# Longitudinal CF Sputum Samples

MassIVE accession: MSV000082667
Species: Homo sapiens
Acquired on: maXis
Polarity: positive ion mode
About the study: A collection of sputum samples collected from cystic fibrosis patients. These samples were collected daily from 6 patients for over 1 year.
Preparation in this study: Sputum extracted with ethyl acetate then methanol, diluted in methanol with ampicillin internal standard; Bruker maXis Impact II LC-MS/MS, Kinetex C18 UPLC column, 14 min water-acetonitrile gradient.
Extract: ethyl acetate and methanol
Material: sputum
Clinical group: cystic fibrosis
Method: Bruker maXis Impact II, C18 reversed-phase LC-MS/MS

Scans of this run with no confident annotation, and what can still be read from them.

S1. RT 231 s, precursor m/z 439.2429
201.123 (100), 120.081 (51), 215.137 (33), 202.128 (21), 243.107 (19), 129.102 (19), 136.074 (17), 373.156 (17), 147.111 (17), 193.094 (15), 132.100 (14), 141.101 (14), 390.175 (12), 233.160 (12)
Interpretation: By mass alone: 147.111 C6H15N2O2+, 120.081 C8H10N+.

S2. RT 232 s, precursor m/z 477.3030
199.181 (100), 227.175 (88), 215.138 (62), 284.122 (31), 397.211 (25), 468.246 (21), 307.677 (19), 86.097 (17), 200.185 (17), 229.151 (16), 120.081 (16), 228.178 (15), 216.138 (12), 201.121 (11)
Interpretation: By mass alone: 120.081 C8H10N+, 86.097 C5H12N+.

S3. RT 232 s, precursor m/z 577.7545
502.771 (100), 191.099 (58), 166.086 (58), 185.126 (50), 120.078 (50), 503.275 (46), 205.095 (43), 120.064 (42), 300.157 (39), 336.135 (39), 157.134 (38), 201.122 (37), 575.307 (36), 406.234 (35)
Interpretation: By mass alone: 157.134 C8H17N2O+.

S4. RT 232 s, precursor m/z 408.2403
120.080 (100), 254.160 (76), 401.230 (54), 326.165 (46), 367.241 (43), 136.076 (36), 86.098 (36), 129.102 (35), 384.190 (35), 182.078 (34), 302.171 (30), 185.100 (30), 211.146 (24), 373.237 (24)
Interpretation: By mass alone: 136.076 C8H10NO+, 129.102 C6H13N2O+, 120.080 C8H10N+.

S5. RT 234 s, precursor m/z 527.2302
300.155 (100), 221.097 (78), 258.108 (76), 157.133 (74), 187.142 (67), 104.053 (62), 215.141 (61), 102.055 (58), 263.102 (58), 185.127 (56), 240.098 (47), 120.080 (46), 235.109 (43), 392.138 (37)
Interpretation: By mass alone: 120.080 C8H10N+, 102.055 C4H8NO2+.

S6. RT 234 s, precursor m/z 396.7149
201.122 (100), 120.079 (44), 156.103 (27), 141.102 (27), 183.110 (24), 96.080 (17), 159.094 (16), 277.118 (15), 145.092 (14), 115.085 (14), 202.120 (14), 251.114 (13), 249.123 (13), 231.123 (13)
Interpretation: By mass alone: 141.102 C7H13N2O+, 115.085 C5H11N2O+, 96.080 C6H10N+.

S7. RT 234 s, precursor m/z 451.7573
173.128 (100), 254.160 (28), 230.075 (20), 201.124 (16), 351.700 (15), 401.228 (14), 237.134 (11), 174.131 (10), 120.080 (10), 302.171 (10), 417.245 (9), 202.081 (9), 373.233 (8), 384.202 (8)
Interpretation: By mass alone: 120.080 C8H10N+.

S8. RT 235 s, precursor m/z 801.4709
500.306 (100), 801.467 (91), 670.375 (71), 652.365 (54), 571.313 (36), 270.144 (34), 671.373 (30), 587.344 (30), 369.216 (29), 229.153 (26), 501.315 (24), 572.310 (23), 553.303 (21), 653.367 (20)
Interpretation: Best ion formula, uncertain: C36H65N8O12+. Estimated probability 0.56.
Fragment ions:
572.310 C22H46N5O12+
801.467 precursor

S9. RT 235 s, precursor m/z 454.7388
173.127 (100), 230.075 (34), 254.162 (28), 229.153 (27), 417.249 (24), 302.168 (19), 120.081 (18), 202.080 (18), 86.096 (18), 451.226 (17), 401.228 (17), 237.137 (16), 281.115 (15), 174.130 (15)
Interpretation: By mass alone: 120.081 C8H10N+, 86.096 C5H12N+.

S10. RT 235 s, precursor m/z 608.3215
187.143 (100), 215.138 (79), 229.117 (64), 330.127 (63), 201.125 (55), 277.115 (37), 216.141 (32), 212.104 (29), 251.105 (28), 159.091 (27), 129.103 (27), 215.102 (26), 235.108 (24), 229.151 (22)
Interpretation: No annotation.

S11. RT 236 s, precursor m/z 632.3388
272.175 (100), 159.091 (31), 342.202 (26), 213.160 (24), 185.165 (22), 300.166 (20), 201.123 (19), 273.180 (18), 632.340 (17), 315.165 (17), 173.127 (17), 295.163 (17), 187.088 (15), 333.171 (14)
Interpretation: Best ion formula, uncertain: C30H46N7O8+. Estimated probability 0.72.
Fragment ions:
159.091 C10H11N2+
173.127 C8H17N2O2+
185.165 C10H21N2O+
201.123 C9H17N2O3+
213.160 C11H21N2O2+
272.175 C16H22N3O+
315.165 C13H23N4O5+
632.340 precursor

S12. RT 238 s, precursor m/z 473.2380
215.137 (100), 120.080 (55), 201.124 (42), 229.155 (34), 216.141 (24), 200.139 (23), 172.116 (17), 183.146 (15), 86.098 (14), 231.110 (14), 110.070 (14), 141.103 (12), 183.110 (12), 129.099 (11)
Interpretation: Ion C24H33N4O6+, likely [M+H]+ of C24H32N4O6; structure open. Estimated probability 0.87.
Fragment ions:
110.070 C5H8N3+
120.080 C8H10N+
200.139 C9H18N3O2+
215.137 C10H19N2O3+
229.155 C11H21N2O3+
231.110 C13H15N2O2+
Structure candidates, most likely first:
CC(C)C(NC(=O)C1CCCN1C(=O)C(Cc1ccccc1)NC(=O)C1CCC(=O)N1)C(=O)O as [M+H]+ (in silico): 0.17
CC(C)C(NC(=O)C1CCCN1C(=O)C(Cc1ccccc1)NC(=O)C(N)CCC(=O)O)C(=O)O as [M+H-H2O]+ (in silico): 0.03
something else: 0.80

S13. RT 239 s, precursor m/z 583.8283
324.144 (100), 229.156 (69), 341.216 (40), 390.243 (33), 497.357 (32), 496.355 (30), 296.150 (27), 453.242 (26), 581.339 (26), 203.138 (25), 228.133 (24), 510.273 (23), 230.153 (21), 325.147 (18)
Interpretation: Unknown.

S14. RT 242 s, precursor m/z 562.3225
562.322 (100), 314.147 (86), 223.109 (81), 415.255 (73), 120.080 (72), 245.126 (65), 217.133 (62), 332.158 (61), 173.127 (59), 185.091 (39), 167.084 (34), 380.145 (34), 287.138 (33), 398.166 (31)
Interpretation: Ion C28H44N5O7+, likely [M+H]+ of C28H43N5O7; structure open. Likely class: Polypeptides. This scan alone may not settle the call. Estimated probability 0.92.
Fragment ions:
120.080 C8H10N+
167.084 C13H11+
173.127 C8H17N2O2+
185.091 C8H13N2O3+
217.133 C13H17N2O+
245.126 C14H17N2O2+
287.138 C16H19N2O3+
314.147 C17H20N3O3+
332.158 C17H22N3O4+
380.145 C17H22N3O7+
398.166 C16H24N5O7+
562.322 precursor
Structure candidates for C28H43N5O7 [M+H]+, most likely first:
CCC(C)C(NC(=O)C(CO)NC(=O)C1CCCN1C(=O)C(N)Cc1ccccc1)C(=O)NC(C(=O)O)C(C)C (in silico): 0.06
CC(C)CC(NC(=O)C(CO)NC(=O)C1CCCN1C(=O)C(N)Cc1ccccc1)C(=O)NC(C(=O)O)C(C)C (in silico): 0.05
something else: 0.89

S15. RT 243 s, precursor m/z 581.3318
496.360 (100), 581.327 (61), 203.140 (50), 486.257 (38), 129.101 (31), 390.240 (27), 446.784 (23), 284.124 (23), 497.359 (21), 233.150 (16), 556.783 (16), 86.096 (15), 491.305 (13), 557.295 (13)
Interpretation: By mass alone: 86.096 C5H12N+.
